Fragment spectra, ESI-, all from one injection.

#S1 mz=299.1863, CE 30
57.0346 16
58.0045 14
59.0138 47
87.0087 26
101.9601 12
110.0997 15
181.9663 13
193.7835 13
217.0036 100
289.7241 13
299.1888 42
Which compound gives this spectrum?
Ion formula probably C16H27O5-. A better scan would help confirm this. The spectrum may be mixed. Retention time: 2.2 min.

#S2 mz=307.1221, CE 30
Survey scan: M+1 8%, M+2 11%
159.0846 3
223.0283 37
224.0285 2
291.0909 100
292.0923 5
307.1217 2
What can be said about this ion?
Candidate ion formulas, none certain: C13H23O6S- 0.75. The first would be C13H24O6S as [M-H]-. Under C13H23O6S-: assigned ions: 291.0909 C12H19O6S-, 223.0283 C7H11O6S-. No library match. Retention time: 2.2 min.

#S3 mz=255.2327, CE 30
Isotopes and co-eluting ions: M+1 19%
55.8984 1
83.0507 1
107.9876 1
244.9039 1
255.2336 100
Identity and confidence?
Likely formula C16H32O2 ([M-H]-, ion C16H31O2-). Retention time: 2.2 min.

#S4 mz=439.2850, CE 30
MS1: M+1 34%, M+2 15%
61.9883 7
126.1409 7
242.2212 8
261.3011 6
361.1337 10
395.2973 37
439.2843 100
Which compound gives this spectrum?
Ion formula probably C28H39O4-. A better scan would help confirm this. Retention time: 2.2 min.

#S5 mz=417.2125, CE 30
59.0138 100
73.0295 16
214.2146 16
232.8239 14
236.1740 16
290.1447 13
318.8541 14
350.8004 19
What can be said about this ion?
The ion is C20H33O9-. A better scan would help confirm this. (p = 0.95) The spectrum may be mixed. Retention time: 2.2 min.
Assigned peaks: 73.0295 C3H5O2-; 59.0138 C2H3O2-

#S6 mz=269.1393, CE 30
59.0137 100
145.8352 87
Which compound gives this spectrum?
Ion formula probably C14H21O5-. A better scan would help confirm this. (p = 0.88) The spectrum may be mixed. Retention time: 2.2 min.
Assigned peaks: 59.0137 C2H3O2-

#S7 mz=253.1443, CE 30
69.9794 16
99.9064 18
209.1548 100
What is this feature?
Likely formula C14H22O4 ([M-H]-, ion C14H21O4-). (p = 0.77) The spectrum may be mixed. Retention time: 2.2 min.
Assigned peaks: 209.1548 C13H21O2- (loss of CO2)
Structure candidates for C14H22O4 [M-H]-, most likely first: C=C1C(=O)OC(CCCCCCCC)C1C(=O)O: 0.26; 4-methyl-2-octyl-5-oxo-2H-furan-3-carboxylic acid, CCCCCCCCC1OC(=O)C(C)=C1C(=O)O: 0.03; none of these: 0.71

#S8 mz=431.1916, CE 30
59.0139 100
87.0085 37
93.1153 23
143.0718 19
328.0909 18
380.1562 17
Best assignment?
Ion formula probably C20H31O10-. (p = 0.69) The spectrum may be mixed. Retention time: 2.2 min.
Assigned peaks: 143.0718 C7H11O3-; 87.0085 C3H3O3-; 59.0139 C2H3O2-

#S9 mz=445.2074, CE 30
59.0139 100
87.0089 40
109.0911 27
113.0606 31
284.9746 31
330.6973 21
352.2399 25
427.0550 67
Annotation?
Ion formula probably C21H33O10-. A better scan would help confirm this. (p = 0.75) The spectrum may be mixed. Retention time: 2.2 min.
Assigned peaks: 113.0606 C6H9O2-; 87.0089 C3H3O3-; 59.0139 C2H3O2-

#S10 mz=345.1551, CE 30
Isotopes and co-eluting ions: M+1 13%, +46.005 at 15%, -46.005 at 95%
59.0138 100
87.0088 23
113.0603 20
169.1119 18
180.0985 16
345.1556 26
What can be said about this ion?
Ion formula probably C16H25O8-. (p = 0.85). Retention time: 2.2 min.
Assigned peaks: 345.1556 C16H25O8- precursor; 113.0603 C6H9O2-; 87.0088 C3H3O3-; 59.0138 C2H3O2-

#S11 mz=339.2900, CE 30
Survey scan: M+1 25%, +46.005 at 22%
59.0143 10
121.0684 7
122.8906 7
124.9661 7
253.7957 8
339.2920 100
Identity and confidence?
Ion formula probably C21H39O3-. Retention time: 2.2 min.

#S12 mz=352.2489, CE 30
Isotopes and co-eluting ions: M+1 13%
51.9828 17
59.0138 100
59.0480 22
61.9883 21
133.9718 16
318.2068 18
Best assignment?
Ion formula probably C20H34NO4-. (p = 0.79). Retention time: 2.2 min.
Assigned peaks: 318.2068 C19H28NO3- (loss of CH6O); 59.0138 C2H3O2-

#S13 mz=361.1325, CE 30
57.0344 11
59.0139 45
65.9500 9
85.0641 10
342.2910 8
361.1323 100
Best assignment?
Candidate ion formulas, none certain: C16H25O7S- 0.19. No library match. The spectrum may be mixed. Retention time: 2.2 min.

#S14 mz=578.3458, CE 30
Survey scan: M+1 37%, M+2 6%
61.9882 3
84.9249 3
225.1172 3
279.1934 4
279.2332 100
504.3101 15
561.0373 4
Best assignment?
Probably LPC 18:2, C26H50NO7P, as [M+CH3COO]-. (p = 0.83). Retention time: 2.2 min.
Assigned peaks: 504.3101 C25H47NO7P- (loss of C3H6O2); 279.2332 C18H31O2-

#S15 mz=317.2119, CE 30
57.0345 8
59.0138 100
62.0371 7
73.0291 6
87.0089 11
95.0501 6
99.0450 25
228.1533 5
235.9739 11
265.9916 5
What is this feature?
Ion formula probably C20H29O3-. (p = 0.85) The spectrum may be mixed. Retention time: 2.2 min.
Assigned peaks: 99.0450 C5H7O2-; 95.0501 C6H7O-; 87.0089 C3H3O3-; 73.0291 C3H5O2-; 59.0138 C2H3O2-; 57.0345 C3H5O-

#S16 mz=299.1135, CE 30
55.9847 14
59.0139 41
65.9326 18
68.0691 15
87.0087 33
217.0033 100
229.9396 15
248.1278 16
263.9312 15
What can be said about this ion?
Ion formula probably C14H19O7-. This ion alone may not settle the call. The spectrum may be mixed. Retention time: 2.2 min.

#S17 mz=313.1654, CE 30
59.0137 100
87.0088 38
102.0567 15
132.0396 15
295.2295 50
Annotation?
Ion formula probably C16H25O6-. (p = 0.89) The spectrum may be mixed. Retention time: 2.2 min.
Assigned peaks: 87.0088 C3H3O3-; 59.0137 C2H3O2-

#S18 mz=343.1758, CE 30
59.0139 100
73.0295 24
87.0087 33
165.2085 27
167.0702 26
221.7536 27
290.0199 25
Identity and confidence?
Ion formula probably C17H27O7-. (p = 0.80) The spectrum may be mixed. Retention time: 2.2 min.
Assigned peaks: 87.0087 C3H3O3-; 73.0295 C3H5O2-; 59.0139 C2H3O2-

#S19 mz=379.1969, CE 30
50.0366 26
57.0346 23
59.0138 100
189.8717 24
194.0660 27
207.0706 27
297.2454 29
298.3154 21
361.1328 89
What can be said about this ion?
Ion formula probably C17H31O9-. This ion alone may not settle the call. Much of the strong signal is not assigned to this ion. The spectrum may be mixed. Retention time: 2.2 min.

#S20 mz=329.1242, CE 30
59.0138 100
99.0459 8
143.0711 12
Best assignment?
Ion formula probably C15H21O8-. (p = 0.85) The spectrum may be mixed. Retention time: 2.2 min.
Assigned peaks: 143.0711 C7H11O3- (loss of C8H10O5); 99.0459 C5H7O2-; 59.0138 C2H3O2-

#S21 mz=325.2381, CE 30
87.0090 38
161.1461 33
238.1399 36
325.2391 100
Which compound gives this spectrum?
Ion formula probably C19H33O4-. The spectrum may be mixed. Retention time: 2.2 min.

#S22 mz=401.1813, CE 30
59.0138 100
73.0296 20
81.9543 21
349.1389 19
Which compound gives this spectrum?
Ion formula probably C19H29O9-. (p = 0.83) The spectrum may be mixed. Retention time: 2.3 min.
Assigned peaks: 73.0296 C3H5O2-; 59.0138 C2H3O2-

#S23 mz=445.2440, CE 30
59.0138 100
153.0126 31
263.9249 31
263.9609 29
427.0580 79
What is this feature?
Ion formula probably C22H37O9-. A better scan would help confirm this. Much of the strong signal is not assigned to this ion. The spectrum may be mixed. Retention time: 2.3 min.

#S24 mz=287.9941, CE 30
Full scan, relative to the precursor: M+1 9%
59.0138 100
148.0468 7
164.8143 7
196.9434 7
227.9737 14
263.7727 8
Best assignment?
Losses from the precursor: C2H4O2 to 227.9737. Candidate ion formulas, none certain: C8H8N3O5P2- 0.63. The first would be C8H9N3O5P2 as [M-H]-. Under C8H8N3O5P2-: main product ions: 227.9737 C6H4N3O3P2-, 59.0138 C2H3O2-. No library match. Retention time: 2.3 min.

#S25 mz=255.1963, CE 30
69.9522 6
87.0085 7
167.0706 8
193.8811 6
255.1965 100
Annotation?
Ion formula probably C15H27O3-. The spectrum may be mixed. Retention time: 2.3 min.

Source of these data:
Acquired on: Thermo Orbitrap ID-X Tribrid
Study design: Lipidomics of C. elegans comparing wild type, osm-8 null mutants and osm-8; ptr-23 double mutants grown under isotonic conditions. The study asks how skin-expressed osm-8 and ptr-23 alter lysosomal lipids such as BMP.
Run type: pooled QC
Method: negative mode lipidomics, C18
Sample: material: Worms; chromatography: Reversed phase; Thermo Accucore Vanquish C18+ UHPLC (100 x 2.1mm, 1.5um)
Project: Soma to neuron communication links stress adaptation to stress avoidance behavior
